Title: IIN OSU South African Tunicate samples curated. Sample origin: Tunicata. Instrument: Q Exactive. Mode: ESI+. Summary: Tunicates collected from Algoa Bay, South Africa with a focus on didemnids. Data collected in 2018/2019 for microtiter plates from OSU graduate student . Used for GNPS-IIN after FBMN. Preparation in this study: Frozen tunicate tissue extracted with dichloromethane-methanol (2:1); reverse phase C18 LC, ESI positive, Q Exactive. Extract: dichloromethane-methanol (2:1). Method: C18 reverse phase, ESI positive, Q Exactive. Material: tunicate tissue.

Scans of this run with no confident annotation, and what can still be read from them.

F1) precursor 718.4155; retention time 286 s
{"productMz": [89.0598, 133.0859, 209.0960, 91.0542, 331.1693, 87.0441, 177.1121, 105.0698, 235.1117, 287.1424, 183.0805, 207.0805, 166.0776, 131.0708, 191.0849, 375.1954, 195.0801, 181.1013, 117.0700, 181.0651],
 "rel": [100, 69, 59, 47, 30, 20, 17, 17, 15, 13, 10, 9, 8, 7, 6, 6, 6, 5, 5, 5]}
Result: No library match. Formula candidates: C39H60NO11+ (100% of fragment height). The first would be C39H56O11 as [M+NH4]+. Under C39H60NO11+: fragment formulas: 375.1954 C25H27O3+, 331.1693 C23H23O2+, 287.1424 C21H19O+, 235.1117 C17H15O+, 209.0960 C15H13O+, 207.0805 C15H11O+, 195.0801 C14H11O+, 191.0849 C15H11+, 183.0805 C13H11O+, 181.1013 C14H13+, 181.0651 C13H9O+, 131.0708 C6H11O3+, 117.0700 C9H9+, 105.0698 C8H9+, 91.0542 C7H7+, 87.0441 C4H7O2+.

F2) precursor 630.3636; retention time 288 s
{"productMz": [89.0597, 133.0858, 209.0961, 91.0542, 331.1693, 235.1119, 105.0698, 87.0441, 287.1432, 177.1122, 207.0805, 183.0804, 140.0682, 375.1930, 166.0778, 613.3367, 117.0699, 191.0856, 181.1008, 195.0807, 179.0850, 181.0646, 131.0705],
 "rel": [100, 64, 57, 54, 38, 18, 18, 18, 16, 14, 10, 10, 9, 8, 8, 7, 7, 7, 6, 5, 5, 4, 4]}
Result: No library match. Formula candidates: C35H52NO9+ (93% of fragment height). The first would be C35H48O9 as [M+NH4]+. Under C35H52NO9+: fragment formulas: 613.3367 C35H49O9+, 331.1693 C23H23O2+, 287.1432 C21H19O+, 235.1119 C17H15O+, 209.0961 C15H13O+, 207.0805 C15H11O+, 195.0807 C14H11O+, 191.0856 C15H11+, 183.0804 C13H11O+, 181.1008 C14H13+, 181.0646 C13H9O+, 179.0850 C14H11+, 131.0705 C6H11O3+, 117.0699 C9H9+, 105.0698 C8H9+, 91.0542 C7H7+, 87.0441 C4H7O2+.

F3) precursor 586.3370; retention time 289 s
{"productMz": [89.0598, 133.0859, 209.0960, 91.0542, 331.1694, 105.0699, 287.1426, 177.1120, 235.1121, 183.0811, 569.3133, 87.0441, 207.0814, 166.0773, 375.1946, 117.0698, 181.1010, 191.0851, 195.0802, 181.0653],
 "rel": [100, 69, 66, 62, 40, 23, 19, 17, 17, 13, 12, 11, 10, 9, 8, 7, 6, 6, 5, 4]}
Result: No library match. Formula candidates: C33H48NO8+ (90% of fragment height). Under C33H48NO8+: fragments: 569.3133 C33H45O8+, 287.1426 C21H19O+, 235.1121 C17H15O+, 209.0960 C15H13O+, 207.0814 C15H11O+, 195.0802 C14H11O+, 191.0851 C15H11+, 183.0811 C13H11O+, 181.1010 C14H13+, 181.0653 C13H9O+, 117.0698 C9H9+, 105.0699 C8H9+, 91.0542 C7H7+, 87.0441 C4H7O2+.

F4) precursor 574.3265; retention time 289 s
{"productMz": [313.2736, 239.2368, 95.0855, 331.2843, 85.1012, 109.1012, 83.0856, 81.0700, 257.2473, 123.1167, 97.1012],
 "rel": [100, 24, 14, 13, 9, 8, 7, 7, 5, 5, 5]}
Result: A weak lead: SQMG 16:0, C25H48O11S, [M+NH4]+.
Assigned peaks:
- 81.0700 = C6H9+
- 83.0856 = C6H11+
- 85.1012 = C6H13+
- 95.0855 = C7H11+
- 97.1012 = C7H13+
- 109.1012 = C8H13+
- 123.1167 = C9H15+
- 239.2368 = C16H31O+
- 257.2473 = C16H33O2+
- 313.2736 = C19H37O3+
- 331.2843 = C19H39O4+

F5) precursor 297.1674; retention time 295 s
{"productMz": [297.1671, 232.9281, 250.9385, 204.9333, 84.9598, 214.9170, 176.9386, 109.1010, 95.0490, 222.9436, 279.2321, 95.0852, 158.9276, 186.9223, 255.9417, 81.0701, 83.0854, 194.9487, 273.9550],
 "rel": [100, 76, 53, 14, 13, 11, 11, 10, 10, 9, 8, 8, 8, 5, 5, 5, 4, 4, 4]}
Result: Reads as inorganic or metal-containing ion.

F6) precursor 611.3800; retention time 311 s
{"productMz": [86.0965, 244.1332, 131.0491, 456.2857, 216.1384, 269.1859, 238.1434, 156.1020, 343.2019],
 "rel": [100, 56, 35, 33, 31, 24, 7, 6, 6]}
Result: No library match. Formula candidates: C34H51N4O6+ (96% of fragment height). Fragments with one fitting formula: 156.1020 C8H14NO2+, 86.0965 C5H12N+.

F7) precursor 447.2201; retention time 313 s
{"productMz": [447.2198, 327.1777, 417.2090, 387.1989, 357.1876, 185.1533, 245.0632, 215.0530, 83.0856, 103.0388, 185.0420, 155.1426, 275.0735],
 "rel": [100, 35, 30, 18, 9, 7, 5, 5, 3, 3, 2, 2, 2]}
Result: Ion C19H36NaO10+, likely [M+Na]+ of C19H36O10; structure open. Another ion of the same compound would help confirm this.
Assigned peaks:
- 83.0856 = C6H11+
- 103.0388 = C4H7O3+
- 155.1426 = C10H19O+
- 185.0420 = C6H10NaO5+
- 185.1533 = C11H21O2+
- 215.0530 = C7H12NaO6+
- 245.0632 = C8H14NaO7+
- 275.0735 = C9H16NaO8+ (C10H20O2 lost)
- 327.1777 = C15H28NaO6+ (C4H8O4 lost)
- 357.1876 = C16H30NaO7+ (C3H6O3 lost)
- 387.1989 = C17H32NaO8+ (C2H4O2 lost)
- 417.2090 = C18H34NaO9+ (CH2O lost)
- 447.2198 = C19H36NaO10+ (precursor)

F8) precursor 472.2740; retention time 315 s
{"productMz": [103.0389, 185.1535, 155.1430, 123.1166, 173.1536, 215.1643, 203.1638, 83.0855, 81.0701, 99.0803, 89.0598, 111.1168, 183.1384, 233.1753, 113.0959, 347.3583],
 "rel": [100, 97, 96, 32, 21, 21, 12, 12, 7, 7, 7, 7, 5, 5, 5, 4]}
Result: Ion C20H42NO11+, likely [M+NH4]+ of C20H38O11; structure open.
Assigned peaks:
- 81.0701 = C6H9+
- 83.0855 = C6H11+
- 89.0598 = C4H9O2+
- 99.0803 = C6H11O+
- 103.0389 = C4H7O3+
- 111.1168 = C8H15+
- 113.0959 = C7H13O+
- 123.1166 = C9H15+
- 155.1430 = C10H19O+
- 173.1536 = C10H21O2+
- 183.1384 = C11H19O2+
- 185.1535 = C11H21O2+
- 203.1638 = C11H23O3+
- 215.1643 = C12H23O3+
- 233.1753 = C12H25O4+

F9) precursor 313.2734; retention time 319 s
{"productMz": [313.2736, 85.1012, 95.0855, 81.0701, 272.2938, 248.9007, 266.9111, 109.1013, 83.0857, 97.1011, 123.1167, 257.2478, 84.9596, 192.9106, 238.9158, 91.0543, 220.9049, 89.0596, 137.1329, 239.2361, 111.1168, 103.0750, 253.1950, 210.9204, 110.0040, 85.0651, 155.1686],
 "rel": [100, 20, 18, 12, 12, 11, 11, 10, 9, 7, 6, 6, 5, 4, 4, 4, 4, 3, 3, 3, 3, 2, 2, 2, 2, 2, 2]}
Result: Likely the lipid MG 16:0 (C19H38O4, [M+H-H2O]+).
Assigned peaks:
- 81.0701 = C6H9+
- 83.0857 = C6H11+
- 85.0651 = C5H9O+
- 85.1012 = C6H13+
- 91.0543 = C7H7+
- 95.0855 = C7H11+
- 97.1011 = C7H13+
- 103.0750 = C5H11O2+
- 109.1013 = C8H13+
- 111.1168 = C8H15+
- 123.1167 = C9H15+ (C10H22O3 lost)
- 137.1329 = C10H17+ (C9H20O3 lost)
- 239.2361 = C16H31O+ (C3H6O2 lost)
- 257.2478 = C16H33O2+ (C3H4O lost)
- 313.2736 = C19H37O3+ (precursor)

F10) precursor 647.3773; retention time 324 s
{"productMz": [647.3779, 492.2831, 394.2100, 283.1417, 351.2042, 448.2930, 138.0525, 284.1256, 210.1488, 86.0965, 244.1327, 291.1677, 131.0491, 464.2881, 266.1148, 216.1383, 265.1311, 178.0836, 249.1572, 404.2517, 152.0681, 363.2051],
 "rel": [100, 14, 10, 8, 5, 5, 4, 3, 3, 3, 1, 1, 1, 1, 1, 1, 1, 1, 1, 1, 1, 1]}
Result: Ion formula probably C35H52N4NaO6+.
Assigned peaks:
- 86.0965 = C5H12N+
- 131.0491 = C9H7O+
- 138.0525 = C5H9NNaO2+
- 152.0681 = C6H11NNaO2+
- 178.0836 = C8H13NNaO2+
- 210.1488 = C12H20NO2+
- 216.1383 = C14H18NO+
- 244.1327 = C15H18NO2+
- 249.1572 = C12H22N2NaO2+
- 265.1311 = C15H18N2NaO+
- 266.1148 = C15H17NNaO2+
- 283.1417 = C15H20N2NaO2+
- 284.1256 = C15H19NNaO3+
- 291.1677 = C14H24N2NaO3+
- 363.2051 = C21H28N2NaO2+
- 394.2100 = C21H29N3NaO3+
- 404.2517 = C20H35N3NaO4+
- 448.2930 = C26H39N3NaO2+ (C9H13NO4 lost)
- 464.2881 = C26H39N3NaO3+ (C9H13NO3 lost)
- 492.2831 = C27H39N3NaO4+ (C8H13NO2 lost)
- 647.3779 = C35H52N4NaO6+ (precursor)

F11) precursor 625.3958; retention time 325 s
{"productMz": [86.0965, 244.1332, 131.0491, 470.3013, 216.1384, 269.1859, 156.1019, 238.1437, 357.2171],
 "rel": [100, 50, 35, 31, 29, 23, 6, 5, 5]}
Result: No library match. Formula candidates: C35H53N4O6+ (100% of fragment height). Fragments with one fitting formula: 156.1019 C8H14NO2+, 86.0965 C5H12N+.

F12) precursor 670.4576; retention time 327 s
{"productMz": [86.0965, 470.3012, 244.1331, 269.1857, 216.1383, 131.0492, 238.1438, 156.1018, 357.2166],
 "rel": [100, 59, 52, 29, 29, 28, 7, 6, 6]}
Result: Ion formula probably C37H60N5O6+.
Assigned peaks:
- 86.0965 = C5H12N+
- 131.0492 = C9H7O+
- 156.1018 = C8H14NO2+
- 216.1383 = C14H18NO+
- 238.1438 = C13H20NO3+
- 244.1331 = C15H18NO2+
- 269.1857 = C14H25N2O3+
- 357.2166 = C21H29N2O3+
- 470.3012 = C27H40N3O4+

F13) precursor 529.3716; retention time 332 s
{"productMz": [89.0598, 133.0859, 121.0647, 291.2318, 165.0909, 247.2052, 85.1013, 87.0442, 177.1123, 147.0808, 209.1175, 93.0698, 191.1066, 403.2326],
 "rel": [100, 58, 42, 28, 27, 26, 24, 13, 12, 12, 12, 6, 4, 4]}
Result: Ion C29H53O8+, likely [M+H]+ of C29H52O8; structure open.
Candidates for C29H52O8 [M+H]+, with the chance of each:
- 22% CCCCCCCCCc1ccc(OCCOCCOCCOCCOCCOCCOCCO)cc1
- 15% CCCCCCC(C)(C)c1ccc(OCCOCCOCCOCCOCCOCCOCCO)cc1
- 63% not listed
Assigned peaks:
- 85.1013 = C6H13+
- 87.0442 = C4H7O2+
- 93.0698 = C7H9+
- 121.0647 = C8H9O+
- 147.0808 = C10H11O+
- 165.0909 = C10H13O2+
- 191.1066 = C12H15O2+
- 209.1175 = C12H17O3+
- 247.2052 = C17H27O+
- 291.2318 = C19H31O2+
- 403.2326 = C20H35O8+ (C9H18 lost)

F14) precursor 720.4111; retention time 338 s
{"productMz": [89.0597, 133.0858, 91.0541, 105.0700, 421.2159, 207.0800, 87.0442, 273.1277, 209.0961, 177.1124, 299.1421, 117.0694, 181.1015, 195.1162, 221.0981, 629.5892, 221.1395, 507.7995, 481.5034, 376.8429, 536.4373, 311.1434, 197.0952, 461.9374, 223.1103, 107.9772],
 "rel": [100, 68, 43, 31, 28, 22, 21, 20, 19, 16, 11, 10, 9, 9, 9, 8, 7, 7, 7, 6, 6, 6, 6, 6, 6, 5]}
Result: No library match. No formula scored well. Fragments with one fitting formula: 133.0858 C6H13O3+, 117.0694 C9H9+, 105.0700 C8H9+, 91.0541 C7H7+, 89.0597 C4H9O2+, 87.0442 C4H7O2+.

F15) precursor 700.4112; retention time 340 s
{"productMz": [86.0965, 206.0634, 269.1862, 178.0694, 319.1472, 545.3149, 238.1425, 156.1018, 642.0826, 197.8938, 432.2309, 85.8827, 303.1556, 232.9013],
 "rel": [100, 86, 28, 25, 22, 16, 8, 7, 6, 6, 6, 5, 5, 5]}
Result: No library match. No formula scored well. Fragments with one fitting formula: 156.1018 C8H14NO2+, 86.0965 C5H12N+.
